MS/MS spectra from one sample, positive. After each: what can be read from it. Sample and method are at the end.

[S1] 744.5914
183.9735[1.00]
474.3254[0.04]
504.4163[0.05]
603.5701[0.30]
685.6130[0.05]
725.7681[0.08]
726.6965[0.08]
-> Tentative composition C42H83NO7P+. Much of the strong signal is not assigned to this ion. Observed at 3969 s.

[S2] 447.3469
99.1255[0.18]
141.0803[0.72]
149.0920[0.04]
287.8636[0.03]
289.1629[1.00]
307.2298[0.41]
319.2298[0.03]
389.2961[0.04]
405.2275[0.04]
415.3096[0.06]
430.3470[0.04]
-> Tentative composition C28H47O4+. This scan alone may not settle the call. Much of the strong signal is not assigned to this ion. Observed at 3971 s.

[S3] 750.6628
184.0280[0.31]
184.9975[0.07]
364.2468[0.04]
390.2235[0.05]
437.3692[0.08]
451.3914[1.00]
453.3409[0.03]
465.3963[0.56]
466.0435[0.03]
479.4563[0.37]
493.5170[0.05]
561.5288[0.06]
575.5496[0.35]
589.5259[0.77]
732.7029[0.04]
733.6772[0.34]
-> Tentative composition C46H88NO6+. This scan alone may not settle the call. Observed at 3972 s.

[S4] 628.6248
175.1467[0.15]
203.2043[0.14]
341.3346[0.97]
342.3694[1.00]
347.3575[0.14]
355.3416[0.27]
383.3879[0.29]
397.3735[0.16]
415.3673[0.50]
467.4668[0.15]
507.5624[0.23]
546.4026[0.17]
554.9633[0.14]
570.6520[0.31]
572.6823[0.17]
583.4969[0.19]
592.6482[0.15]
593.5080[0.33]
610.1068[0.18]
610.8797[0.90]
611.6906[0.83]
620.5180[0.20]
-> Tentative composition C39H82NO4+. This scan alone may not settle the call. Observed at 3980 s.

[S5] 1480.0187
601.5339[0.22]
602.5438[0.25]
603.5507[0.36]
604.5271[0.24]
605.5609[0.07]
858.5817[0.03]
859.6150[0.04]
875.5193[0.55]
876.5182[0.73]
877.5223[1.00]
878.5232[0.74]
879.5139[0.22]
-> Tentative composition C81H148NaO17P2+. What was isolated is the M+2 isotope of that ion. Observed at 3984 s.

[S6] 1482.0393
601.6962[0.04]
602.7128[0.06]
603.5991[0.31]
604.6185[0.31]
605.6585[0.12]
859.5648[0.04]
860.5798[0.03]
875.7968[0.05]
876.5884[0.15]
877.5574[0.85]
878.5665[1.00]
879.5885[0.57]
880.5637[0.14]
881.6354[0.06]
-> Tentative composition C83H151O17P2+. This ion alone may not settle the call. Much of the strong signal is not assigned to this ion. Observed at 3986 s.

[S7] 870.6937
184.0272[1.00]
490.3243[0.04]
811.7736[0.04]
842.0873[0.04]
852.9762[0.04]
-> Tentative composition C50H97NO8P+. Observed at 3987 s.

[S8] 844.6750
184.0853[1.00]
184.9953[0.07]
352.1685[0.05]
358.9168[0.06]
461.3441[0.05]
524.2662[0.05]
543.3688[0.14] C29H54NO6P+•
587.4221[0.08]
591.0780[0.16]
593.4030[0.10]
600.6133[0.09]
601.6741[0.08]
621.2812[0.08]
638.3120[0.07]
703.6727[0.11] C43H92O4P+
713.2286[0.10]
743.3580[0.16]
785.8760[0.30]
789.3325[0.07]
826.9098[0.18]
828.2557[0.07]
835.3799[0.13]
-> A weak lead: PC 40:1, C48H94NO8P, [M+H]+. This scan alone may not settle the call. (p = 0.63). Observed at 3987 s.

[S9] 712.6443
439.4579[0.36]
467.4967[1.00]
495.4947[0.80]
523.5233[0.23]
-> The ion is C43H86NO6+. This scan alone may not settle the call. Much of the strong signal is not assigned to this ion. Observed at 3990 s.

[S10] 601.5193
93.0700[0.04] C7H9+
95.0856[0.20] C7H11+
97.1013[0.06] C7H13+
107.0856[0.04] C8H11+
109.1012[0.13] C8H13+
111.1168[0.03] C8H15+
121.1012[0.09] C9H13+
123.1167[0.08] C9H15+
133.1010[0.03] C10H13+
135.1167[0.10] C10H15+
137.1324[0.04] C10H17+
147.1168[0.03] C11H15+
149.1323[0.05] C11H17+
151.1480[0.03] C11H19+
161.1324[0.03] C12H17+
163.1482[0.04] C12H19+
175.1479[0.02] C13H19+
245.2259[0.03] C18H29+
247.2420[0.04] C18H31+
263.2367[0.10] C18H31O+
265.2522[0.14] C18H33O+
601.5186[1.00] C39H69O4+ (precursor)
-> Likely formula C39H70O5 ([M+H-H2O]+, ion C39H69O4+). (p = 0.84). Observed at 3991 s.

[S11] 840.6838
184.0061[0.44]
339.2518[0.07] C20H35O4+
364.2379[0.05]
367.3136[0.09]
377.2026[0.05]
390.3008[1.00] C24H40NO3+
392.2589[0.89] C26H34NO2+
418.4018[0.13]
420.3908[0.10]
446.5018[0.09]
449.5130[0.29]
451.4934[0.44]
474.4519[0.60] C28H60NO4+
502.4741[0.59]
633.7529[0.05]
655.7557[0.08]
763.6287[0.04]
781.5844[0.75]
793.6730[0.05]
797.7794[0.07]
822.7786[0.73]
823.7904[0.10]
-> A weak lead: PE 44:1, C49H96NO8P, [M+H-H2O]+. (p = 0.57). Observed at 3995 s.

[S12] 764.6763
465.3937[1.00] C29H53O4+
493.4487[0.76]
495.5302[0.04]
519.4044[0.11]
521.4846[0.15]
547.4864[0.22]
575.5569[0.51]
603.5629[0.31]
747.6404[0.30]
764.6688[0.03] C47H90NO6+ (precursor)
-> Tentative composition C47H90NO6+. (p = 0.80). Observed at 4004 s.

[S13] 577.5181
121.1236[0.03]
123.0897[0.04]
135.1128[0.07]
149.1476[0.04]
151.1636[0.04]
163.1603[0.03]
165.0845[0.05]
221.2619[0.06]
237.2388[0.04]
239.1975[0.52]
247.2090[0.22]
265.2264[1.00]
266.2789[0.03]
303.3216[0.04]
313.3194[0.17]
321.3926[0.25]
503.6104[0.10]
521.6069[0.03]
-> The ion is C37H69O4+. This scan alone may not settle the call. Observed at 4007 s.

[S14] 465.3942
121.1041[0.06]
127.1021[0.26]
135.1639[0.07]
149.0196[0.04]
151.1028[0.04]
163.1695[0.05]
165.1935[0.05]
201.2244[0.10]
237.2377[0.04]
247.2513[0.24]
265.2516[1.00] C18H33O+
321.2552[0.15]
391.4467[0.09]
-> Tentative composition C29H53O4+. (p = 0.75). Observed at 4010 s.

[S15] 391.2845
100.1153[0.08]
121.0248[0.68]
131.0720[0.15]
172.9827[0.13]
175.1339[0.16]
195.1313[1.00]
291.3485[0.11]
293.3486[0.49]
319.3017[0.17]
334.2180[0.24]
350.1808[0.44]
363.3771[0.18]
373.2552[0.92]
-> Tentative composition C24H39O4+. This scan alone may not settle the call. Observed at 4013 s.

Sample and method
Sample origin: Homo sapiens
Instrument: LTQ Orbitrap Velos
Study design: Human Calu-3 lung cells were infected with pandemic H1N1 influenza virus (Cal04) or mock-infected, and lipids were profiled over a time course. Five biological replicates per condition and time point were collected.
Treatment: mock infection
Strain: Calu-3
Material: cultured lung cells, lipid extract
Method: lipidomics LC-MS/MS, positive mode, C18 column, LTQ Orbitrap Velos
Time: 48 h
Extract: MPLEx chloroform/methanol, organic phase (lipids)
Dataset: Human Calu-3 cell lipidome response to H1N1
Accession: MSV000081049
